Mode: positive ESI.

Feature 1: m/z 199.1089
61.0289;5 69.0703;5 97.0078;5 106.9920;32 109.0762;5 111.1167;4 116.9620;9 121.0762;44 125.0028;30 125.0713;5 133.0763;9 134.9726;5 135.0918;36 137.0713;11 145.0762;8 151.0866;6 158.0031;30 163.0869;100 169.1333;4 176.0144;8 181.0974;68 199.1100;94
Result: Precursor loses H2O to 181.0974, 2 H2O to 163.0869, CH2O2 + H2O to 135.0918. Low-mass fragments fit 151.0866 C8H11N2O+, 145.0762 C9H9N2+, 137.0713 C7H9N2O+, 135.0918 C8H11N2+, 133.0763 C8H9N2+, 121.0762 C7H9N2+, 109.0762 C6H9N2+. RT = 73 s

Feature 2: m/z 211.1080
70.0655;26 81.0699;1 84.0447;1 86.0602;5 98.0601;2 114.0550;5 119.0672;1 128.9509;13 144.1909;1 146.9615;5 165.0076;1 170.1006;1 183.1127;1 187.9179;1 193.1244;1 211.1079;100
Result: Tentative composition C10H15N2O3+. May be an in-source fragment. RT = 75 s.
Peak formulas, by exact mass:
- 70.0655 C4H8N+
- 86.0602 C4H8NO+
- 98.0601 C5H8NO+
- 114.0550 C5H8NO2+ loss of C5H7NO
- 183.1127 C9H15N2O2+ loss of CO
- 211.1079 C10H15N2O3+ (precursor)

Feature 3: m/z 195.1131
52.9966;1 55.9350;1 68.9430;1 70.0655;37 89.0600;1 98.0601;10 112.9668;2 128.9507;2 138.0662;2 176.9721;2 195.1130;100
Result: Tentatively O=C1C2CCCN2C(=O)C2CCCN12 or a related isomer (C10H14N2O2, [M+H]+). Class: Carboxylic acids and derivatives. RT = 99 s.
Peak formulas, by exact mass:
- 70.0655 C4H8N+
- 98.0601 C5H8NO+ loss of C5H7NO
- 195.1130 C10H15N2O2+ (precursor)
Ranked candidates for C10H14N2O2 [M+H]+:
- O=C1C2CCCN2C(=O)C2CCCN12: 0.59
- C=CCC1NC(=O)C2CCCN2C1=O: 0.04
- other: 0.37

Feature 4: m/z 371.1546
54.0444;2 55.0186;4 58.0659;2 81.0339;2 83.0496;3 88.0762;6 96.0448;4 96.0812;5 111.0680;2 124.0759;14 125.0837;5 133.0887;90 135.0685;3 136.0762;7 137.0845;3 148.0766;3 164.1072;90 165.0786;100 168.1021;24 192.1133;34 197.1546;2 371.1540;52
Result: Tentative composition C19H23N4O2S+. RT = 420 s.
Peak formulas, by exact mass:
- 88.0762 C4H10NO+
- 96.0812 C6H10N+
- 124.0759 C7H10NO+
- 136.0762 C8H10NO+
- 164.1072 C10H14NO+
- 165.0786 C9H11NO2+•
- 168.1021 C9H14NO2+
- 192.1133 C10H14N3O+
- 371.1540 C19H23N4O2S+ (precursor)
Ranked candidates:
- CCN(CCO)c1ccc(N=Nc2sc3cc(OC)ccc3[n+]2C)cc1 as [M]+: 0.30
- CCOc1ccc2nc(N=Nc3ccc(N(CC)CCO)cc3)sc2c1 as [M+H]+: 0.04
- other: 0.66

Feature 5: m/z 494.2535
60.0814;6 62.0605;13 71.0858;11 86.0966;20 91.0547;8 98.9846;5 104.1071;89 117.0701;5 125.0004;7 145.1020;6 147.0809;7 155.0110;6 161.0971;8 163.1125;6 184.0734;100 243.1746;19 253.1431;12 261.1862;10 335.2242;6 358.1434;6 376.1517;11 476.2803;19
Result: Low-mass fragments fit 117.0701 C9H9+, 104.1071 C5H14NO+, 91.0547 C7H7+, 86.0966 C5H12N+, 71.0858 C5H11+, 62.0605 C2H8NO+. Often a marker: 104.1071 (choline); isomers are possible. RT = 463 s

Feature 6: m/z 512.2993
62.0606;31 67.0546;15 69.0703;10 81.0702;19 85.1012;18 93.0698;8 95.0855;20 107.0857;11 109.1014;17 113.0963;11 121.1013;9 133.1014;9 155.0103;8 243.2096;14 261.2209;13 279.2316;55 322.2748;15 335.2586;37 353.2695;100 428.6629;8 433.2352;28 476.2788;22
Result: Tentative composition C23H47NO9P+. RT = 473 s.
Peak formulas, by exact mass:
- 62.0606 C2H8NO+
- 67.0546 C5H7+
- 69.0703 C5H9+
- 81.0702 C6H9+
- 85.1012 C6H13+
- 93.0698 C7H9+
- 95.0855 C7H11+
- 107.0857 C8H11+
- 109.1014 C8H13+
- 113.0963 C7H13O+
- 121.1013 C9H13+
- 133.1014 C10H13+
- 155.0103 C3H8O5P+
- 261.2209 C18H29O+
- 279.2316 C18H31O2+
- 322.2748 C20H36NO2+
- 335.2586 C21H35O3+
- 353.2695 C21H37O4+
- 433.2352 C21H38O7P+ loss of C2H9NO2
- 476.2788 C23H43NO7P+ loss of 2 H2O

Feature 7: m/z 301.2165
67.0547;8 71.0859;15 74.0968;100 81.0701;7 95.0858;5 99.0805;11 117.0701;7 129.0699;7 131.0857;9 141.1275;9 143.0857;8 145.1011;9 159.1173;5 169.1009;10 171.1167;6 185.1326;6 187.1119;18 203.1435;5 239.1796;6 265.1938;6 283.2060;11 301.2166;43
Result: The ion is C20H29O2+. Much of the strong signal is not assigned to this ion. RT = 526 s

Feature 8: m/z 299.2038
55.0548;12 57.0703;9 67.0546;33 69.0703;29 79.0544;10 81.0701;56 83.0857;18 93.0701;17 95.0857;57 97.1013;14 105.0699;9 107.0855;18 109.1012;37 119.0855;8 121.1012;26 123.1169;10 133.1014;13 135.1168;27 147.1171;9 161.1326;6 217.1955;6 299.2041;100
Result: Low-mass fragments fit 135.1168 C10H15+, 123.1169 C9H15+, 121.1012 C9H13+, 109.1012 C8H13+, 107.0855 C8H11+, 97.1013 C7H13+, 95.0857 C7H11+, 93.0701 C7H9+, 83.0857 C6H11+, 81.0701 C6H9+, 79.0544 C6H7+, 69.0703 C5H9+, 67.0546 C5H7+, 57.0703 C4H9+, 55.0548 C4H7+. Ranked ion formulas (unconfirmed): C17H31O2S+ 0.30. RT = 609 s

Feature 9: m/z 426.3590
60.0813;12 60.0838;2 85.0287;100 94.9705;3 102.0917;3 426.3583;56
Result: Tentative composition C25H48NO4+. Class: Fatty Acyls. RT = 633 s.
Peak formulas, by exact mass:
- 60.0813 C3H10N+
- 85.0287 C4H5O2+
- 426.3583 C25H48NO4+ (precursor)

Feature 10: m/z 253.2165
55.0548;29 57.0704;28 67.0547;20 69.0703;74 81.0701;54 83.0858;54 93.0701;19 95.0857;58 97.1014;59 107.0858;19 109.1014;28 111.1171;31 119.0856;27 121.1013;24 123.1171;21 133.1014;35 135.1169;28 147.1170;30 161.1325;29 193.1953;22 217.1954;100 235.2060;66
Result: A weak lead: FA 16:1;O, C16H30O3, [M+H-H2O]+. RT = 651 s.
Peak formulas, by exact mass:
- 55.0548 C4H7+
- 57.0704 C4H9+
- 67.0547 C5H7+
- 69.0703 C5H9+
- 81.0701 C6H9+
- 83.0858 C6H11+
- 93.0701 C7H9+
- 95.0857 C7H11+
- 97.1014 C7H13+
- 107.0858 C8H11+
- 109.1014 C8H13+
- 111.1171 C8H15+
- 119.0856 C9H11+
- 121.1013 C9H13+
- 123.1171 C9H15+
- 133.1014 C10H13+
- 135.1169 C10H15+
- 193.1953 C14H25+ loss of C2H4O2
- 217.1954 C16H25+ loss of 2 H2O
- 235.2060 C16H27O+ loss of H2O

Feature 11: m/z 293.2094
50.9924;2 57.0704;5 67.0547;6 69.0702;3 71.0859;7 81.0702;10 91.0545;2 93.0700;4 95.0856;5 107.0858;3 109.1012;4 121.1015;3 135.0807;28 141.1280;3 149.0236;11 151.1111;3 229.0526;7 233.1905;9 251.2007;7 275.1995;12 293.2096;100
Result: Precursor loses H2O to 275.1995. Low-mass fragments fit 141.1280 C9H17O+, 109.1012 C8H13+, 95.0856 C7H11+, 93.0700 C7H9+, 91.0545 C7H7+, 81.0702 C6H9+, 71.0859 C5H11+, 69.0702 C5H9+, 67.0547 C5H7+, 57.0704 C4H9+. Ranked ion formulas (unconfirmed): C16H30NaO3+ 0.12. RT = 665 s

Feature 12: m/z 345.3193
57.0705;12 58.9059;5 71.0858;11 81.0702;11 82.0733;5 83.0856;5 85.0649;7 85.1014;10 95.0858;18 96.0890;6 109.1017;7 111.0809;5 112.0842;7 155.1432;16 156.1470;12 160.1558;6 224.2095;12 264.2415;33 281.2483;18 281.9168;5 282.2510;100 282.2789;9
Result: The ion is C20H42NO3+. What was isolated is the M+1 isotope of that ion. RT = 666 s

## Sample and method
Mass spectrometer: Q Exactive
Material: Beef
Method: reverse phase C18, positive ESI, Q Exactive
Extract: methanol-water 4:1
Data set: Burger ingredients common human diet
